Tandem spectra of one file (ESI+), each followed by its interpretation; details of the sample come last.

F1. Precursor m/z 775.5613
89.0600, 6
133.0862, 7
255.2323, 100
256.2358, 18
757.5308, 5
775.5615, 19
By mass alone: 89.0600 C4H9O2+. RT 416 s.

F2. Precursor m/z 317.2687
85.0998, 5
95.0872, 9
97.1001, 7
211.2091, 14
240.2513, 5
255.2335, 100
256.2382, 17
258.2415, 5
The ion is C18H37O4+. A better scan would help confirm this. RT 424 s.

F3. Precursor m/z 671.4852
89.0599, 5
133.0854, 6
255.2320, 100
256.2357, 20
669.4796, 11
Tentative composition C36H72KO8+. Confidence 0.70. RT 417 s.
Assigned peaks: 255.2320 C16H31O2+
Candidates for C36H72O8 [M+K]+, with the chance of each: 17% CCCCCCCCCCCCCC(=O)OCCOCCOCCOCCOCCOCCOCCCCCCCCCC (in silico); 83% not listed

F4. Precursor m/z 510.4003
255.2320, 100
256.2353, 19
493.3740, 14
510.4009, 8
[M+NH4]+ of C26H52O8; a weak lead is CCCCCCCCCCCCCC(=O)OCCOCCOCCOCCOCCOCCO or something close to it. Confidence 0.60. RT 420 s.
Assigned peaks: 510.4009 precursor; 493.3740 C26H53O8+ (loss of NH3); 255.2320 C16H31O2+
Candidates for C26H52O8 [M+NH4]+, with the chance of each: 60% CCCCCCCCCCCCCC(=O)OCCOCCOCCOCCOCCOCCO; 40% not listed

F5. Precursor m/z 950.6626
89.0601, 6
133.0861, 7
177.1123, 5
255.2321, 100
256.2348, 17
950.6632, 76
[M+NH4]+ of C46H92O18; probably CCCCCCCCCCCCCC(=O)OCCOCCOCCOCCOCCOCCOCCOCCOCCOCCOCCOCCOCCOCCOCCOCCO or a near isomer. Class: Fatty Acyls. Confidence 0.73. RT 409 s.
Assigned peaks: 950.6632 precursor; 255.2321 C16H31O2+; 89.0601 C4H9O2+
Candidates for C46H92O18 [M+NH4]+, with the chance of each: 73% CCCCCCCCCCCCCC(=O)OCCOCCOCCOCCOCCOCCOCCOCCOCCOCCOCCOCCOCCOCCOCCOCCO; 27% not listed

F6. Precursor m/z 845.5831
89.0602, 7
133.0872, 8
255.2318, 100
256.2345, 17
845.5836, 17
[M+H]+ of C42H84O16; a weak lead is CCCCCCCCCCCCCC(=O)OCCOCCOCCOCCOCCOCCOCCOCCOCCOCCOCCOCCOCCOCCO or something close to it. Confidence 0.62. RT 412 s.
Assigned peaks: 845.5836 precursor; 255.2318 C16H31O2+; 89.0602 C4H9O2+
Candidates for C42H84O16 [M+H]+, with the chance of each: 62% CCCCCCCCCCCCCC(=O)OCCOCCOCCOCCOCCOCCOCCOCCOCCOCCOCCOCCOCCOCCO; 38% not listed

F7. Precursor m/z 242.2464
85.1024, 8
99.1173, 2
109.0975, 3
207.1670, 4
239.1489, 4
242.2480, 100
Tentative composition C15H32NO+. A better scan would help confirm this. RT 421 s.

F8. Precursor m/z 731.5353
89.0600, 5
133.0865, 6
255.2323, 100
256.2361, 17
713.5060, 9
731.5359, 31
By mass alone: 89.0600 C4H9O2+. RT 415 s.

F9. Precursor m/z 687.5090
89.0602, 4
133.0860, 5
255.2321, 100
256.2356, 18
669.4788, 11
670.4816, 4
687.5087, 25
Tentative composition C35H73O12+. Class: Organooxygen compounds. The selected precursor is its M+2 isotope peak. Confidence 0.72. RT 416 s.

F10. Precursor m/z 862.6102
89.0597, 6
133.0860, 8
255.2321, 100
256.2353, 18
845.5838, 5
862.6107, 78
[M+NH4]+ of C42H84O16; probably CCCCCCCCCCCCCC(=O)OCCOCCOCCOCCOCCOCCOCCOCCOCCOCCOCCOCCOCCOCCO or a near isomer. Confidence 0.78. RT 412 s.
Assigned peaks: 862.6107 precursor; 845.5838 C42H85O16+ (loss of NH3); 255.2321 C16H31O2+; 89.0597 C4H9O2+
Candidates for C42H84O16 [M+NH4]+, with the chance of each: 78% CCCCCCCCCCCCCC(=O)OCCOCCOCCOCCOCCOCCOCCOCCOCCOCCOCCOCCOCCOCCO; 22% not listed

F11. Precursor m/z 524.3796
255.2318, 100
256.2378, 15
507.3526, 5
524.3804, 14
Ion C26H54NO9+, likely [M+NH4]+ of C26H50O9; structure open. A better scan would help confirm this. Confidence 0.88. RT 419 s.
Assigned peaks: 524.3804 precursor; 507.3526 C26H51O9+ (loss of NH3); 255.2318 C16H31O2+
Candidates for C26H50O9 [M+NH4]+, with the chance of each: 8% CCCCCCCCCCCC(=O)OCCOCCOCCOCCOCCOCC(=O)OCC (in silico); 3% CCCCCCCCCCCC(=O)OCCOCCOCCOCCOCCOCCOC(C)=O; 3% CCCCCCCCCCCC(=O)OCCOCCOCCOCCOCCOCCC(=O)OC; 86% not listed

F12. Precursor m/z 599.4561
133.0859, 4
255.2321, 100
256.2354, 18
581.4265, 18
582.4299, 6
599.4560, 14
Tentative composition C31H65O10+. The selected precursor is its M+2 isotope peak. Confidence 0.56. RT 419 s.

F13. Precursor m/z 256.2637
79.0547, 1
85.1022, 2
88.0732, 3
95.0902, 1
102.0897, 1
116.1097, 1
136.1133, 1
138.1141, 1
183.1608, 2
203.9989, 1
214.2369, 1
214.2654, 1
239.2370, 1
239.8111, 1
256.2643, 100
The ion is C16H34NO+. RT 427 s.

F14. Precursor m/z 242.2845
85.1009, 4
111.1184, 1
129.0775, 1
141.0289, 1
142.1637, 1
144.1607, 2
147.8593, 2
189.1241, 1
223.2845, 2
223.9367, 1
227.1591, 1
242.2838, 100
The ion is C16H36N+. RT 421 s.

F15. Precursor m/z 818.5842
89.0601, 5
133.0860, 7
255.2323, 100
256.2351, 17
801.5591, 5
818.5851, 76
[M+NH4]+ of C40H80O15; probably CCCCCCCCCCCCCC(=O)OCCOCCOCCOCCOCCOCCOCCOCCOCCOCCOCCOCCOCCO or a near isomer. Confidence 0.78. RT 414 s.
Assigned peaks: 818.5851 precursor; 801.5591 C40H81O15+ (loss of NH3); 255.2323 C16H31O2+; 89.0601 C4H9O2+
Candidates for C40H80O15 [M+NH4]+, with the chance of each: 78% CCCCCCCCCCCCCC(=O)OCCOCCOCCOCCOCCOCCOCCOCCOCCOCCOCCOCCOCCO; 22% not listed

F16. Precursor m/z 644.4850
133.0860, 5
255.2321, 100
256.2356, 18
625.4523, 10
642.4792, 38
Tentative composition C34H71KNO7+. Another ion of the same compound would help confirm this. Confidence 0.59. RT 417 s.
Assigned peaks: 255.2321 C16H31O2+

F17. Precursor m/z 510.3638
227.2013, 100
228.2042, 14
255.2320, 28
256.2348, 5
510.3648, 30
Tentative composition C25H52NO9+. Confidence 0.66. RT 410 s.
Assigned peaks: 510.3648 precursor; 255.2320 C16H31O2+; 227.2013 C14H27O2+
Candidates for C25H48O9 [M+NH4]+, with the chance of each: 42% CCCCCCCCCCCC(=O)OCCOCCOCCOCCOCCOCC(=O)OC; 12% CCCCCCCCCCCC(=O)OCCOCCOCCOCCOCCOCCC(=O)O; 46% not listed

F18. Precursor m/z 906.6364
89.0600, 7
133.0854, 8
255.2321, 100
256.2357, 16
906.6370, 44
[M+NH4]+ of C44H88O17; probably CCCCCCCCCCCCCC(=O)OCCOCCOCCOCCOCCOCCOCCOCCOCCOCCOCCOCCOCCOCCOCCO or a near isomer. Confidence 0.78. RT 412 s.
Assigned peaks: 906.6370 precursor; 255.2321 C16H31O2+; 89.0600 C4H9O2+
Candidates for C44H88O17 [M+NH4]+, with the chance of each: 78% CCCCCCCCCCCCCC(=O)OCCOCCOCCOCCOCCOCCOCCOCCOCCOCCOCCOCCOCCOCCOCCO; 22% not listed

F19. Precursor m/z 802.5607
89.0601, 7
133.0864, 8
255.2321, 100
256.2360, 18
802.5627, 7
By mass alone: 89.0601 C4H9O2+. RT 414 s.

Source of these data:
Organism or sample type: Homo sapiens
Instrument: maXis
Study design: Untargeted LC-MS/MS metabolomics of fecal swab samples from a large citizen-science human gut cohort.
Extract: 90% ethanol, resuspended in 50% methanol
Material: feces
Clinical group: healthy
Title: AmericanGut3K dataset
Keywords: Fecal
Repository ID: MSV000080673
